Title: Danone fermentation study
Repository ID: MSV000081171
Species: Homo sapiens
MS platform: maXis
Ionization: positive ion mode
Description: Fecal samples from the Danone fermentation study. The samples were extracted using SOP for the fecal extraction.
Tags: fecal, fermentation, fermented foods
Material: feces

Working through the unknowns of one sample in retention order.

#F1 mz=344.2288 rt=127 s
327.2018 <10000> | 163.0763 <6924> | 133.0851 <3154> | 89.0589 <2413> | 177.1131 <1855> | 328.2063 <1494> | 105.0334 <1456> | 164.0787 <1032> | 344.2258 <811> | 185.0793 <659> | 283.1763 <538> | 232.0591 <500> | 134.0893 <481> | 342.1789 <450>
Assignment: Precursor loses NH3 to 327.2018. Tentatively heptaethylene glycol, OCCOCCOCCOCCOCCOCCOCCO (C14H30O8, [M+NH4]+). This scan alone may not settle the call. Confidence 0.52.
Chance of each structure for C14H30O8 [M+NH4]+: heptaethylene glycol, OCCOCCOCCOCCOCCOCCOCCO: 52%; something else: 48%

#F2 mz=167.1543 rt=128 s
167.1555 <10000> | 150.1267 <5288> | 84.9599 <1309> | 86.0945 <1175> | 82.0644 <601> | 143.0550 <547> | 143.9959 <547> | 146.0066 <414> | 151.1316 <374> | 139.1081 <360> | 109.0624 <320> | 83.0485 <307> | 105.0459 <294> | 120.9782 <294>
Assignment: Precursor loses NH3 to 150.1267. Ion formula C10H19N2+; adduct and structure open. This scan alone may not settle the call.

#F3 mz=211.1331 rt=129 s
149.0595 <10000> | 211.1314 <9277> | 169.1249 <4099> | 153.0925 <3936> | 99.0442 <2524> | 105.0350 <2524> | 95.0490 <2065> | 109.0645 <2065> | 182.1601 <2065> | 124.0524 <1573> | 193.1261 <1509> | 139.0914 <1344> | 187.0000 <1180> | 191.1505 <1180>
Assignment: Fragments with one fitting formula: 99.0442 C5H7O2+, 95.0490 C6H7O+.

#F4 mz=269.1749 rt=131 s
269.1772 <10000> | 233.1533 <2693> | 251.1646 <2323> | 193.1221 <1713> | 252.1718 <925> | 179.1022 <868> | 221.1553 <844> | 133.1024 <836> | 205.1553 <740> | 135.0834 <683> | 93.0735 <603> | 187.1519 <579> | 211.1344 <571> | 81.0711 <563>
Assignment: Precursor loses H2O to 251.1646, 2 H2O to 233.1533. Formula candidates: C15H25O4+ (score 0.84, explains 34%). The first would be C15H24O4 as [M+H]+.

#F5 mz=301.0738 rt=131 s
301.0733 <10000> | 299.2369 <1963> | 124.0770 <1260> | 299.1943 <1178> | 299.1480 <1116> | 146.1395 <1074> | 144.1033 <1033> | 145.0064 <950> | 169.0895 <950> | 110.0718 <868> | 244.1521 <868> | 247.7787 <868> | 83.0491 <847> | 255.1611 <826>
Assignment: Ion formula probably C16H14ClN2O2+. This scan alone may not settle the call.

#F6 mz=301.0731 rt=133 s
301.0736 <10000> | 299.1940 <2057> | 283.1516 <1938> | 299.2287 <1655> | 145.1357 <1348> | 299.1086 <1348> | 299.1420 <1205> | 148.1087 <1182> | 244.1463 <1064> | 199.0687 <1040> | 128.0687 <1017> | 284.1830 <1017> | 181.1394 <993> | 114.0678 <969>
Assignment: Ion formula probably C16H14ClN2O2+. This scan alone may not settle the call.

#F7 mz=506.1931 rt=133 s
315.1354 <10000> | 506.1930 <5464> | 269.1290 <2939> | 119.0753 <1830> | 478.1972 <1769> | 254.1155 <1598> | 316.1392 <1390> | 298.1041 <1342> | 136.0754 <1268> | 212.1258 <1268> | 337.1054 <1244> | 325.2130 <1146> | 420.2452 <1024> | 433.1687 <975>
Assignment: Precursor loses CO to 478.1972. Ion formula probably C27H28N3O7+. Confidence 0.51.

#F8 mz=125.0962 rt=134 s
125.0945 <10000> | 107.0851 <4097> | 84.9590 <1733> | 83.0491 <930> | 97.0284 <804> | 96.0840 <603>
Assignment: Precursor loses H2O to 107.0851, C3H6 to 83.0491. Fragments with one fitting formula: 107.0851 C8H11+, 83.0491 C5H7O+.

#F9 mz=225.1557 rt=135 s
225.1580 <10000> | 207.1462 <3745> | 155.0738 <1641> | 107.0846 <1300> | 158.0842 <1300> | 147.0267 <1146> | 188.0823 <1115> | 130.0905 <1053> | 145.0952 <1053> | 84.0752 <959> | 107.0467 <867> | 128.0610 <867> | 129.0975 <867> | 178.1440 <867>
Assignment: Precursor loses H2O to 207.1462.

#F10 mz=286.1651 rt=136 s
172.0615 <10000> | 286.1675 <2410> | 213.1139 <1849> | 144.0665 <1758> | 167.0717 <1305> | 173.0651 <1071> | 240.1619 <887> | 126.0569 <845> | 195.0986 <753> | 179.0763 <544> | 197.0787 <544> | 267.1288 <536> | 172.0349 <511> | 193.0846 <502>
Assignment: C14H24NO5+; most likely C14H23NO5 as [M+H]+. No structure assigned. This scan alone may not settle the call. Confidence 0.73.

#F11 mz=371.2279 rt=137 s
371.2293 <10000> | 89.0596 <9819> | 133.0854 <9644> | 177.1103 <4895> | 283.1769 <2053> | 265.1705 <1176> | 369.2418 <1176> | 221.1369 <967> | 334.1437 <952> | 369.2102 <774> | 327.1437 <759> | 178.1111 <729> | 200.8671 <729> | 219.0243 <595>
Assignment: Ion formula probably C16H35O9+. Confidence 0.85.

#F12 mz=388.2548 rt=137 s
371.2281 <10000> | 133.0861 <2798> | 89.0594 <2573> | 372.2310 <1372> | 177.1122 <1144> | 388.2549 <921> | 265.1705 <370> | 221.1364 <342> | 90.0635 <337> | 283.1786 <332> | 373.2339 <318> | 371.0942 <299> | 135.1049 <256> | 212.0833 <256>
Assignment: Precursor loses NH3 to 371.2281. Likely Octaethylene glycol, OCCOCCOCCOCCOCCOCCOCCOCCO (C16H34O9, [M+NH4]+). Confidence 0.87.
Chance of each structure for C16H34O9 [M+NH4]+: Octaethylene glycol, OCCOCCOCCOCCOCCOCCOCCOCCO: 87%; something else: 13%

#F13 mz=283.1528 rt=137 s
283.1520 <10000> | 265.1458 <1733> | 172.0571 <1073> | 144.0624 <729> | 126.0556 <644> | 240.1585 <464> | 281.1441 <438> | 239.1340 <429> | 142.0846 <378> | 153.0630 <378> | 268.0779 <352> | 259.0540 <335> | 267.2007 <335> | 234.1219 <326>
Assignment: No annotation.

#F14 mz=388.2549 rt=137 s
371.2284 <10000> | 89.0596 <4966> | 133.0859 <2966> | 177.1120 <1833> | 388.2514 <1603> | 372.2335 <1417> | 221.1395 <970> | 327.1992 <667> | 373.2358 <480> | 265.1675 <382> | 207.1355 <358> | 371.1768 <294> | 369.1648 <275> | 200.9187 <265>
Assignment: Precursor loses NH3 to 371.2284. Likely Octaethylene glycol, OCCOCCOCCOCCOCCOCCOCCOCCO (C16H34O9, [M+NH4]+). This scan alone may not settle the call. Confidence 0.78.
Chance of each structure for C16H34O9 [M+NH4]+: Octaethylene glycol, OCCOCCOCCOCCOCCOCCOCCOCCO: 78%; something else: 22%

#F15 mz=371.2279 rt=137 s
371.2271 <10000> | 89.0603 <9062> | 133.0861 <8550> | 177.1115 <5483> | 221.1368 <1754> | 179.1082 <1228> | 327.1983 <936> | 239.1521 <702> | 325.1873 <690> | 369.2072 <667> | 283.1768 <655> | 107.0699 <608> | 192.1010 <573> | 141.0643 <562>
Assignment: Likely Octaethylene glycol, OCCOCCOCCOCCOCCOCCOCCOCCO (C16H34O9, [M+H]+). Confidence 0.85.
Chance of each structure for C16H34O9 [M+H]+: Octaethylene glycol, OCCOCCOCCOCCOCCOCCOCCOCCO: 85%; something else: 15%

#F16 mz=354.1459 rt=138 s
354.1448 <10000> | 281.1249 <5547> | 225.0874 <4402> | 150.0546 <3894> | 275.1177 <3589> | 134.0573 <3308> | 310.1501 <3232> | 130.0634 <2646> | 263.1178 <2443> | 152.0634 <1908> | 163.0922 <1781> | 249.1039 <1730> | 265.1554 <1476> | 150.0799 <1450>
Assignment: Ion formula probably C19H20N3O4+. This scan alone may not settle the call.

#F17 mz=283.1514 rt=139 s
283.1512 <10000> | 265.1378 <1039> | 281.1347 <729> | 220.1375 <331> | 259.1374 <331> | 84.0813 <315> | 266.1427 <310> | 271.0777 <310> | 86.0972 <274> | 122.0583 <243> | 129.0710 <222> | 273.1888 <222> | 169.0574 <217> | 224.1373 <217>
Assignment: Fragments with one fitting formula: 86.0972 C5H12N+, 84.0813 C5H10N+. Often a marker: 86.0972 (leucine or isoleucine immonium), 84.0813 (lysine or pipecolate immonium); isomers are possible.

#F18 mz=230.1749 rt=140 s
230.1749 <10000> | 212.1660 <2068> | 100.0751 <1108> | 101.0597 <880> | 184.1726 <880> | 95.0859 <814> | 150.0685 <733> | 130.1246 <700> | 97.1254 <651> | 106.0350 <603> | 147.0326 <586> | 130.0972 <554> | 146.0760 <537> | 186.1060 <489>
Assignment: Ion formula C12H24NO3+; adduct and structure open.

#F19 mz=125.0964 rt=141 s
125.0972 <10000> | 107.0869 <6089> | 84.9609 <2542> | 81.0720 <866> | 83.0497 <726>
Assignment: Precursor loses H2O to 107.0869, C3H6 to 83.0497. Ion formula probably C8H13O+.

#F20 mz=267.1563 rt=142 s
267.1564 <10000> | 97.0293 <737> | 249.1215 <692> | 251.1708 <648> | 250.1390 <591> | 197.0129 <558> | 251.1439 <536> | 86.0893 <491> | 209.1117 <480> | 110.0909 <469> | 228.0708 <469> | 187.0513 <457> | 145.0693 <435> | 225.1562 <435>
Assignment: Ion formula probably C13H24NaO4+. This scan alone may not settle the call.

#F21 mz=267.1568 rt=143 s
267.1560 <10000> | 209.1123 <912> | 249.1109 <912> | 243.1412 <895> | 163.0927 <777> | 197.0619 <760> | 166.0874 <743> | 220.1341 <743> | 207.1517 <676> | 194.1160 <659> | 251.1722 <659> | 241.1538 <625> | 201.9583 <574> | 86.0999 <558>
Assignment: Ion formula C13H24NaO4+; adduct and structure open. This scan alone may not settle the call.

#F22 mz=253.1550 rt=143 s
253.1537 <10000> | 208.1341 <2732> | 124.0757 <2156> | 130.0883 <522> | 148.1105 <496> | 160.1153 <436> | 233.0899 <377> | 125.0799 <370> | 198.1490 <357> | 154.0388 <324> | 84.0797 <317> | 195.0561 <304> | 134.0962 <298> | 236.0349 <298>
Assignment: Precursor loses CH3NO to 208.1341. Ion formula probably C13H21N2O3+. Confidence 0.59.

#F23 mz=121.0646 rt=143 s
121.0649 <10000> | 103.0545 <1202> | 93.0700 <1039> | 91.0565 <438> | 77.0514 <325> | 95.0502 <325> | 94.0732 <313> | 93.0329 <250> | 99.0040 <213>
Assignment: Precursor loses H2O to 103.0545, CO to 93.0700, C2H4 to 93.0329. Ion formula C8H9O+; adduct and structure open. This scan alone may not settle the call. Confidence 0.98.

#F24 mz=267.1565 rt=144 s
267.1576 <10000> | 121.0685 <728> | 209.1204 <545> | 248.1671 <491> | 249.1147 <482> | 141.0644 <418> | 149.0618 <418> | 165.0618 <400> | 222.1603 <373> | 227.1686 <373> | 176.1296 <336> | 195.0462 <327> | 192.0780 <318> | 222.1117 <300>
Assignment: Ion formula probably C13H24NaO4+. This scan alone may not settle the call.

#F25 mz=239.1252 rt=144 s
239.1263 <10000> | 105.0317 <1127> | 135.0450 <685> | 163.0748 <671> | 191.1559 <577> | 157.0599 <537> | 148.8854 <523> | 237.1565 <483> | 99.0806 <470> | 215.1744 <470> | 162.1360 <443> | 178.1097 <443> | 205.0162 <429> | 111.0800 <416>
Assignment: Ion formula probably C11H20NaO4+. This scan alone may not settle the call.

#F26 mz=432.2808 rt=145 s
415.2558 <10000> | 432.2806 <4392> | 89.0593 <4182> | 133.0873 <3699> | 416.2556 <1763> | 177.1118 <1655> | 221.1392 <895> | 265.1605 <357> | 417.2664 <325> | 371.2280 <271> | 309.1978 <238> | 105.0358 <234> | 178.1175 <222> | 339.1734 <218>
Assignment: Likely Nonaethylene glycol, OCCOCCOCCOCCOCCOCCOCCOCCOCCO (C18H38O10, [M+NH4]+). Confidence 0.86.
Chance of each structure for C18H38O10 [M+NH4]+: Nonaethylene glycol, OCCOCCOCCOCCOCCOCCOCCOCCOCCO: 86%; something else: 14%

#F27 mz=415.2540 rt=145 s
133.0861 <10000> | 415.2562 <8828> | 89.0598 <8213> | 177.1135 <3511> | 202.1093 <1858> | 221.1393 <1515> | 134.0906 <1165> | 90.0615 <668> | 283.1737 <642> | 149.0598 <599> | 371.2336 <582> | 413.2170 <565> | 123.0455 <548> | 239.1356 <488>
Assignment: Likely Nonaethylene glycol, OCCOCCOCCOCCOCCOCCOCCOCCOCCO (C18H38O10, [M+H]+). Likely class: Organooxygen compounds. This scan alone may not settle the call. Confidence 0.90.
Chance of each structure for C18H38O10 [M+H]+: Nonaethylene glycol, OCCOCCOCCOCCOCCOCCOCCOCCOCCO: 90%; something else: 10%

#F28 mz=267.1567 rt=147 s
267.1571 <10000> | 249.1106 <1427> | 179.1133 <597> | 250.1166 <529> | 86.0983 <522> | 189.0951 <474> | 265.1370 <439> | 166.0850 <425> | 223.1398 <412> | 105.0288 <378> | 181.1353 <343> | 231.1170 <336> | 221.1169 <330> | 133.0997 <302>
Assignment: No confident match or formula.

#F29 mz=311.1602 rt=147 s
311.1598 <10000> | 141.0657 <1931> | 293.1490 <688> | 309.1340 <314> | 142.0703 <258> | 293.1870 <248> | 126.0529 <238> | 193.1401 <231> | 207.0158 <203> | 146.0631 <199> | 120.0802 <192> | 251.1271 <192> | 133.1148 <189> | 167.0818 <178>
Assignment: Precursor loses H2O to 293.1490. Fragments with one fitting formula: 167.0818 C8H11N2O2+, 141.0657 C6H9N2O2+, 120.0802 C8H10N+. Formula candidates: C15H23N2O5+ (score 0.90, explains 43%). The first would be C15H22N2O5 as [M+H]+.
